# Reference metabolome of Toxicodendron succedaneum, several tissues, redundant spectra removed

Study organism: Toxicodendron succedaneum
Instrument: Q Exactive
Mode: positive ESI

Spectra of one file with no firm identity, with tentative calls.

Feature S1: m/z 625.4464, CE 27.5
+++ [above 40% of base peak]: 67.0551 [C5H7+] 69.0707 [C5H9+] 79.0549 [C6H7+] 81.0706 [C6H9+] 91.0548 [C7H7+] 93.0705 [C7H9+] 95.0861 [C7H11+] 105.0704 [C8H9+] 607.4350 [C39H59O5+ (loss of H2O)] 625.4457 [C39H61O6+ precursor]
++ [10-40%]: 55.0188 [C3H3O+] 55.0551 [C4H7+] 83.0862 [C6H11+] 97.0653 [C6H9O+] 107.0860 [C8H11+] 109.1016 [C8H13+] 117.0702 [C9H9+] 119.0858 [C9H11+] 121.1015 [C9H13+] 129.0701 [C10H9+] 131.0859 [C10H11+] 133.1014 [C10H13+] 135.1170 [C10H15+] 143.0858 [C11H11+] 145.1013 [C11H13+] 147.1170 [C11H15+] 155.0855 [C12H11+] 157.1014 [C12H13+] 159.1169 [C12H15+] 161.1326 [C12H17+] 169.1013 [C13H13+] 171.1169 [C13H15+] 183.1165 [C14H15+] 197.1328 [C15H17+] 259.2052 [C18H27O+] 275.2016 [C18H27O2+]
Result: Ion formula probably C39H61O6+.

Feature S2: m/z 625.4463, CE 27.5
+++ [above 40% of base peak]: 55.0188 [C3H3O+] 67.0551 [C5H7+] 69.0707 [C5H9+] 79.0550 [C6H7+] 81.0706 [C6H9+] 91.0548 [C7H7+] 93.0705 [C7H9+] 95.0861 [C7H11+] 97.0654 [C6H9O+] 105.0704 [C8H9+] 119.0858 [C9H11+] 131.0858 [C10H11+] 133.1014 [C10H13+] 145.1013 [C11H13+] 275.2009 [C18H27O2+] 607.4357 [C39H59O5+ (loss of H2O)] 625.4463 [C39H61O6+ precursor]
++ [10-40%]: 55.0551 [C4H7+] 83.0863 [C6H11+] 107.0861 [C8H11+] 117.0703 [C9H9+] 121.1014 [C9H13+] 129.0701 [C10H9+] 143.0857 [C11H11+] 147.1171 [C11H15+] 157.1013 [C12H13+] 159.1169 [C12H15+] 161.1327 [C12H17+] 169.1015 [C13H13+] 171.1167 [C13H15+] 173.1325 [C13H17+] 183.1172 [C14H15+] 185.1326 [C14H17+] 241.1957 [C18H25+] 259.2059 [C18H27O+] 349.2380 [C21H33O4+]
Result: Ion formula probably C39H61O6+.

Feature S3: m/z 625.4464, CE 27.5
+++ [above 40% of base peak]: 67.0551 [C5H7+] 79.0550 [C6H7+] 81.0706 [C6H9+] 93.0705 [C7H9+] 625.4438 [C39H61O6+ precursor]
++ [10-40%]: 55.0551 [C4H7+] 69.0707 [C5H9+] 83.0862 [C6H11+] 91.0549 [C7H7+] 95.0861 [C7H11+] 97.1018 [C7H13+] 105.0704 [C8H9+] 107.0860 [C8H11+] 109.1016 [C8H13+] 117.0703 [C9H9+] 119.0859 [C9H11+] 121.1015 [C9H13+] 125.0962 [C8H13O+] 129.0700 [C10H9+] 131.0857 [C10H11+] 133.1014 [C10H13+] 143.0858 [C11H11+] 145.1014 [C11H13+] 155.0856 [C12H11+] 157.1014 [C12H13+] 159.1169 [C12H15+] 169.1012 [C13H13+] 171.1168 [C13H15+] 227.1272 [C12H19O4+] 273.1848 [C18H25O2+] 291.1957 [C18H27O3+] 381.3161 [C27H41O+] 607.4377 [C39H59O5+ (loss of H2O)]
+ [below 10%]: 147.1169 [C11H15+] 183.1168 [C14H15+] 185.1324 [C14H17+]
Result: Ion formula probably C39H61O6+.

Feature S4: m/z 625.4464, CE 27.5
+++ [above 40% of base peak]: 67.0551 [C5H7+] 79.0550 [C6H7+] 81.0706 [C6H9+] 91.0548 [C7H7+] 93.0705 [C7H9+] 95.0861 [C7H11+] 105.0703 [C8H9+] 119.0859 [C9H11+] 607.4357 [C39H59O5+ (loss of H2O)] 625.4464 [C39H61O6+ precursor]
++ [10-40%]: 55.0551 [C4H7+] 69.0708 [C5H9+] 83.0863 [C6H11+] 97.0654 [C6H9O+] 97.1016 [C7H13+] 107.0860 [C8H11+] 109.1016 [C8H13+] 117.0701 [C9H9+] 121.1014 [C9H13+] 129.0702 [C10H9+] 131.0856 [C10H11+] 133.1013 [C10H13+] 143.0858 [C11H11+] 145.1014 [C11H13+] 147.1170 [C11H15+] 155.0857 [C12H11+] 157.1013 [C12H13+] 159.1170 [C12H15+] 169.1013 [C13H13+] 171.1167 [C13H15+] 173.1324 [C13H17+] 181.1019 [C14H13+] 183.1170 [C14H15+] 185.1326 [C14H17+] 197.1332 [C15H17+] 513.3583 [C32H49O5+ (loss of C7H12O)]
Result: Ion formula probably C39H61O6+.

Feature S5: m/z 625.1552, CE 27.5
+++ [above 40% of base peak]: 145.0284 [C9H5O2+] 177.0547 [C10H9O3+] 287.0551 [C15H11O6+]
++ [10-40%]: 117.0338 [C8H5O+]
+ [below 10%]: 89.0392 [C7H5+] 149.0599 [C9H9O2+] 153.0182 339.1078 [C16H19O8+]
Result: Tentatively COc1cc(C=CC(=O)OCC2OC(Oc3cc(O)c4c(=O)cc(-c5ccc(O)c(O)c5)oc4c3)C(O)C(O)C2O)ccc1O or a related isomer (C31H28O14, [M+H]+). Likely class: Flavonoids.
Structure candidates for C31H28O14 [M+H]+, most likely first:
COc1cc(C=CC(=O)OCC2OC(Oc3cc(O)c4c(=O)cc(-c5ccc(O)c(O)c5)oc4c3)C(O)C(O)C2O)ccc1O, p=0.11
none of these, p=0.89

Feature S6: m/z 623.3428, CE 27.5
+++ [above 40% of base peak]: 67.0551 [C5H7+] 79.0549 [C6H7+] 81.0342 [C5H5O+] 81.0706 [C6H9+] 93.0705 [C7H9+] 211.1329 [C12H19O3+] 623.3425 [C33H51O11+ precursor]
++ [10-40%]: 53.0395 [C4H5+] 55.0551 [C4H7+] 57.0344 [C3H5O+] 69.0343 [C4H5O+] 69.0707 [C5H9+] 83.0499 [C5H7O+] 83.0862 [C6H11+] 85.0291 [C4H5O2+] 91.0548 [C7H7+] 95.0497 [C6H7O+] 95.0862 [C7H11+] 97.0290 [C5H5O2+] 105.0705 [C8H9+] 107.0861 [C8H11+] 109.0288 [C6H5O2+] 111.0443 [C6H7O2+] 117.0703 [C9H9+] 119.0857 [C9H11+] 121.1017 [C9H13+] 127.0392 [C6H7O3+] 131.0855 [C10H11+] 147.1168 [C11H15+] 149.1324 [C11H17+] 159.1172 [C12H15+] 193.1225 [C12H17O2+] 267.1596 [C15H23O4+] 355.1747 [C18H27O7+] 461.2905 [C27H41O6+ (loss of C6H10O5)] 479.3010 [C27H43O7+ (loss of C6H8O4)]
Result: Ion formula probably C33H51O11+.

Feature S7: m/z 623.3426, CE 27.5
+++ [above 40% of base peak]: 67.0551 [C5H7+] 79.0550 [C6H7+] 81.0342 [C5H5O+] 81.0706 [C6H9+] 91.0549 [C7H7+] 93.0705 [C7H9+] 211.1329 [C12H19O3+] 623.3422 [C33H51O11+ precursor]
++ [10-40%]: 53.0395 [C4H5+] 55.0552 [C4H7+] 69.0343 [C4H5O+] 69.0707 [C5H9+] 83.0497 [C5H7O+] 83.0862 [C6H11+] 85.0292 [C4H5O2+] 95.0498 [C6H7O+] 95.0861 [C7H11+] 97.0289 [C5H5O2+] 97.0654 [C6H9O+] 105.0703 [C8H9+] 107.0860 [C8H11+] 109.0289 [C6H5O2+] 111.0446 [C6H7O2+] 111.0809 [C7H11O+] 117.0699 [C9H9+] 119.0858 [C9H11+] 121.1014 [C9H13+] 129.0702 [C10H9+] 131.0857 [C10H11+] 133.1014 [C10H13+] 147.1168 [C11H15+] 149.1326 [C11H17+] 193.1226 [C12H17O2+] 195.1377 [C12H19O2+] 267.1596 [C15H23O4+] 461.2909 [C27H41O6+ (loss of C6H10O5)]
Result: Ion formula probably C33H51O11+.

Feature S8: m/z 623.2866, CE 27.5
+++ [above 40% of base peak]: 623.2863 [C36H39N4O6+ precursor]
++ [10-40%]: 563.2650 [C34H35N4O4+ (loss of C2H4O2)] 605.2761 [C36H37N4O5+ (loss of H2O)]
+ [below 10%]: 81.0707 [C6H9+] 391.1939 [C28H25NO+•] 403.1950 [C29H25NO+•] 405.2125 415.1955 416.2073 [C23H30NO6+] 417.1695 [C26H25O5+] 417.2094 419.2281 430.1704 431.1776 [C29H23N2O2+ (loss of C7H16N2O4)] 433.2018 443.1790 444.1884 445.1980 446.2111 447.2200 448.2254 458.2100 459.2171 [C29H31O5+ (loss of C7H8N4O)] 460.2262 463.2130 473.2386 475.2107 [C27H29N3O5+•] 476.2166 477.2292 [C30H29N4O2+ (loss of C6H10O4)] 505.2263 [C33H31NO4+•] 518.2297 [C29H32N3O6+ (loss of C7H7N)] 521.2179 [C31H29N4O4+ (loss of C5H10O2)] 532.2430 533.2561 [C33H33N4O3+ (loss of C3H6O3)] 535.2664 545.2538
Result: Ion C36H39N4O6+, likely [M+H]+ of C36H38N4O6; structure open.

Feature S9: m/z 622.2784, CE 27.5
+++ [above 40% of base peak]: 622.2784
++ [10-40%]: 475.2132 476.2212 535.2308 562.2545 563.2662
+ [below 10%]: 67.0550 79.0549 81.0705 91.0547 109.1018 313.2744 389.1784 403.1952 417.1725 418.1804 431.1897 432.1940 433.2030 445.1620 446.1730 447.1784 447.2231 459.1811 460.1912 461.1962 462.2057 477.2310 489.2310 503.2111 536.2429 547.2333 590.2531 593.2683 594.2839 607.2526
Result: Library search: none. Formula: undetermined. Precursor loses CO to 594.2839, CH4O to 590.2531, C6H10O4 to 476.2212. Small ions: 109.1018 C8H13+, 91.0547 C7H7+, 81.0705 C6H9+, 79.0549 C6H7+.

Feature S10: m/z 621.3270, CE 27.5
+++ [above 40% of base peak]: 81.0342 [C5H5O+] 193.1227 [C12H17O2+] 211.1331 [C12H19O3+] 621.3269 [C33H49O11+ precursor]
++ [10-40%]: 53.0395 [C4H5+] 55.0551 [C4H7+] 67.0551 [C5H7+] 69.0344 [C4H5O+] 79.0549 [C6H7+] 81.0706 [C6H9+] 83.0499 [C5H7O+] 83.0863 [C6H11+] 85.0292 [C4H5O2+] 91.0549 [C7H7+] 93.0705 [C7H9+] 95.0497 [C6H7O+] 95.0861 [C7H11+] 97.0290 [C5H5O2+] 105.0703 [C8H9+] 107.0498 [C7H7O+] 107.0859 [C8H11+] 109.0288 [C6H5O2+] 119.0860 [C9H11+] 129.0702 [C10H9+] 131.0858 [C10H11+] 133.1013 [C10H13+] 147.1170 [C11H15+] 157.1013 [C12H13+] 175.1122 [C12H15O+] 267.1594 [C15H23O4+] 301.1436 [C18H21O4+] 585.3086 [C33H45O9+ (loss of 2 H2O)]
+ [below 10%]: 57.0344 [C3H5O+] 111.0448 [C6H7O2+] 285.1715 603.3171 [C33H47O10+ (loss of H2O)]
Result: Ion formula probably C33H49O11+.

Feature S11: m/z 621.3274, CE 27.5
+++ [above 40% of base peak]: 81.0342 [C5H5O+] 621.3274 [C33H49O11+ precursor]
++ [10-40%]: 55.0551 [C4H7+] 67.0551 [C5H7+] 69.0342 [C4H5O+] 79.0550 [C6H7+] 81.0706 [C6H9+] 83.0498 [C5H7O+] 83.0862 [C6H11+] 85.0291 [C4H5O2+] 91.0549 [C7H7+] 93.0705 [C7H9+] 95.0498 [C6H7O+] 95.0861 [C7H11+] 97.0289 [C5H5O2+] 105.0704 [C8H9+] 107.0860 [C8H11+] 109.0288 [C6H5O2+] 111.0446 [C6H7O2+] 119.0859 [C9H11+] 129.0700 [C10H9+] 131.0858 [C10H11+] 133.1016 [C10H13+] 147.1169 [C11H15+] 153.0183 [C7H5O4+] 157.1012 [C12H13+] 175.1119 [C12H15O+] 193.1225 [C12H17O2+] 211.1329 [C12H19O3+] 267.1599 [C15H23O4+]
+ [below 10%]: 53.0395 [C4H5+] 107.0496 [C7H7O+] 117.0703 [C9H9+] 121.1015 [C9H13+] 273.1484 [C17H21O3+] 301.1430 [C18H21O4+]
Result: Ion formula probably C33H49O11+.

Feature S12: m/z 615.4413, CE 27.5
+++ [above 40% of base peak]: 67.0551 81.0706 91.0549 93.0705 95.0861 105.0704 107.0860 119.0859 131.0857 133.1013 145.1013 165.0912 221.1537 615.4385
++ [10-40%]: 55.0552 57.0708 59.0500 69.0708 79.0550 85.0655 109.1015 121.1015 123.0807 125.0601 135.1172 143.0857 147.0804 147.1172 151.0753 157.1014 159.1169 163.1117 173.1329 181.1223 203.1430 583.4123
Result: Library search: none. Formula candidates: C41H59O4+, score 0.73. If right, neutral C41H58O4, [M+H]+. Assuming C41H59O4+: main product ions: 221.1537 C14H21O2+, 203.1430 C14H19O+, 181.1223 C11H17O2+, 173.1329 C13H17+, 165.0912 C10H13O2+, 163.1117 C11H15O+, 159.1169 C12H15+, 157.1014 C12H13+, 151.0753 C9H11O2+, 147.1172 C11H15+, 147.0804 C10H11O+, 145.1013 C11H13+, 143.0857 C11H11+, 135.1172 C10H15+, 133.1013 C10H13+, 131.0857 C10H11+, 125.0601 C7H9O2+, 123.0807 C8H11O+, 121.1015 C9H13+, 119.0859 C9H11+, 109.1015 C8H13+, 107.0860 C8H11+, 105.0704 C8H9+, 95.0861 C7H11+, 93.0705 C7H9+, 91.0549 C7H7+, 85.0655 C5H9O+, 81.0706 C6H9+, 79.0550 C6H7+, 69.0708 C5H9+, 67.0551 C5H7+, 59.0500 C3H7O+, 57.0708 C4H9+, 55.0552 C4H7+.

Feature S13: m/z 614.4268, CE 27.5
+++ [above 40% of base peak]: 55.0551 [C4H7+] 67.0551 [C5H7+] 79.0550 [C6H7+] 81.0342 [C5H5O+] 81.0706 [C6H9+] 83.0863 [C6H11+] 91.0548 [C7H7+] 93.0705 [C7H9+] 95.0498 [C6H7O+] 95.0862 [C7H11+] 105.0704 [C8H9+] 107.0860 [C8H11+] 119.0860 [C9H11+] 133.1016 [C10H13+] 149.0600 [C9H9O2+] 193.1224 [C12H17O2+] 211.1331 [C12H19O3+] 256.2640 [C16H34NO+] 269.1744 [C15H25O4+] 285.1696 [C15H25O5+] 479.2996
++ [10-40%]: 57.0344 [C3H5O+] 69.0707 [C5H9+] 70.0659 83.0499 [C5H7O+] 85.0291 [C4H5O2+] 88.0764 121.1015 [C9H13+] 131.0855 [C10H11+] 145.1014 [C11H13+] 147.1171 [C11H15+] 267.1581 301.0717 341.1030 351.2526 [C21H35O4+] 461.2896
Result: Ion formula probably C33H60NO9+.

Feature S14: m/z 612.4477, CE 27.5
+++ [above 40% of base peak]: 67.0551 [C5H7+] 79.0551 [C6H7+] 81.0343 [C5H5O+] 81.0706 [C6H9+] 91.0548 [C7H7+] 93.0705 [C7H9+] 95.0861 [C7H11+] 105.0704 [C8H9+] 119.0860 [C9H11+] 267.1594 [C15H23O4+] 335.2588 [C21H35O3+]
++ [10-40%]: 55.0551 [C4H7+] 57.0343 [C3H5O+] 69.0708 [C5H9+] 83.0862 [C6H11+] 94.0737 95.0495 [C6H7O+] 106.0737 107.0861 [C8H11+] 109.1015 [C8H13+] 117.0706 [C9H9+] 121.1017 [C9H13+] 129.0704 [C10H9+] 131.0858 [C10H11+] 133.1014 [C10H13+] 135.1174 [C10H15+] 143.0859 [C11H11+] 145.1016 [C11H13+] 147.1171 [C11H15+] 149.1332 [C11H17+] 157.1015 [C12H13+] 159.1169 [C12H15+] 161.1328 [C12H17+] 336.2628 527.3719 545.3878
Result: Ion C34H62NO8+, likely [M+NH4]+ of C34H58O8; structure open.

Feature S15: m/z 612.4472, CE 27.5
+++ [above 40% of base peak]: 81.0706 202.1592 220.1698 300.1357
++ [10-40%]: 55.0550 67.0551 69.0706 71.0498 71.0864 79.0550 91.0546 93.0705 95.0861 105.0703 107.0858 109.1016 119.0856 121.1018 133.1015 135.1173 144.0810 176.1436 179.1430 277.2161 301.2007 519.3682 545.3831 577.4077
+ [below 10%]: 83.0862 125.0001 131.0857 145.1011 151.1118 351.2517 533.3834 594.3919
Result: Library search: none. Formula candidates: C34H62NO8+, score 0.67. Assuming C34H62NO8+: peaks explained: 545.3831 C33H53O6+, 533.3834 C32H53O6+, 519.3682 C31H51O6+, 301.2007 C16H29O5+, 277.2161 C18H29O2+, 220.1698 C14H22NO+, 202.1592 C14H20N+, 179.1430 C12H19O+, 176.1436 C12H18N+, 151.1118 C10H15O+, 145.1011 C11H13+, 144.0810 C10H10N+, 135.1173 C10H15+, 133.1015 C10H13+, 131.0857 C10H11+, 121.1018 C9H13+, 119.0856 C9H11+, 109.1016 C8H13+, 107.0858 C8H11+, 105.0703 C8H9+, 95.0861 C7H11+, 93.0705 C7H9+, 91.0546 C7H7+, 83.0862 C6H11+, 81.0706 C6H9+, 79.0550 C6H7+, 71.0864 C5H11+, 71.0498 C4H7O+, 69.0706 C5H9+, 67.0551 C5H7+, 55.0550 C4H7+.

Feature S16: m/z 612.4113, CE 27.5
+++ [above 40% of base peak]: 55.0552 [C4H7+] 67.0551 [C5H7+] 79.0550 [C6H7+] 81.0342 [C5H5O+] 81.0707 [C6H9+] 91.0548 [C7H7+] 93.0706 [C7H9+] 105.0705 [C8H9+] 119.0859 [C9H11+] 193.1226 [C12H17O2+] 211.1330 [C12H19O3+] 285.1698 [C15H25O5+] 479.3018 [C27H43O7+ (loss of C6H15NO2)]
++ [10-40%]: 57.0344 [C3H5O+] 69.0708 [C5H9+] 83.0499 [C5H7O+] 83.0863 [C6H11+] 85.0292 [C4H5O2+] 95.0498 [C6H7O+] 95.0861 [C7H11+] 97.0652 [C6H9O+] 107.0859 [C8H11+] 117.0704 [C9H9+] 131.0857 [C10H11+] 133.1014 [C10H13+] 147.0443 [C9H7O2+] 147.1168 [C11H15+] 149.0962 [C10H13O+] 157.1014 [C12H13+] 191.0703 [C11H11O3+] 256.2643 [C16H34NO+] 267.1586 [C15H23O4+] 269.1751 [C15H25O4+] 275.2012 [C18H27O2+] 349.2373 [C21H33O4+] 383.1118
Result: Ion formula probably C33H58NO9+.
